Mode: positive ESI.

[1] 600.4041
107.0835:462 121.0996:577[C9H13+] 133.0995:564[C10H13+] 145.0995:841[C11H13+] 157.1003:999[C12H13+] 159.1159:708[C12H15+] 165.0907:555[C10H13O2+] 167.1056:580[C10H15O2+] 171.1165:819[C13H15+] 173.1316:537[C13H17+] 183.1165:639 185.1314:790[C14H17+] 195.1161:510 197.1316:822 199.1466:462[C15H19+] 203.1425:600[C14H19O+] 209.1318:658 211.1469:472 221.1527:828[C14H21O2+] 233.1526:880[C15H21O2+] 255.1735:519 352.2401:449
ID: Tentatively the lipid LPC 24:4 (C32H58NO7P, [M+H]+). A better scan would help confirm this. Confidence 0.60. RT 9.0 min.

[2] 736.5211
94.0751:531 101.0568:444 117.0906:444[C6H13O2+] 134.9767:473 184.0721:999[C5H15NO4P+] 195.0995:623[C11H15O3+] 203.0601:646 209.0786:520[C11H13O4+] 237.1035:652 277.1824:450 500.4093:462[C32H54NO3+] 554.5063:646 599.5114:497 621.4882:473 622.4852:600 627.4718:612[C36H68O6P+] 733.4573:444
ID: Tentative composition C42H75NO7P+. A better scan would help confirm this. Confidence 0.58. RT 12.3 min.

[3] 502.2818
91.0519:174 93.0672:109 104.1060:371[C5H14NO+] 105.0688:229[C8H9+] 107.0824:256 119.0831:247 129.0497:117 131.0796:100 133.1011:179[C10H13+] 135.1155:143[C10H15+] 146.9803:244 171.1186:88 184.0717:92 203.1793:248[C15H23+] 204.1813:81 299.2553:251[C18H35O3+] 300.2558:94 330.2779:169[C22H36NO+] 361.2721:999[C23H37O3+] 362.2765:302 445.2300:719 446.2329:138
ID: Tentative composition C25H44NO7S+. The call may need more than this one scan. Confidence 0.59. RT 5.1 min.

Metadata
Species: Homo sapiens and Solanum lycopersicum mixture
Instrument: maXis
Extract: 70/30 methanol/water, SPE Oasis HLB
Serum percent: 75
Material: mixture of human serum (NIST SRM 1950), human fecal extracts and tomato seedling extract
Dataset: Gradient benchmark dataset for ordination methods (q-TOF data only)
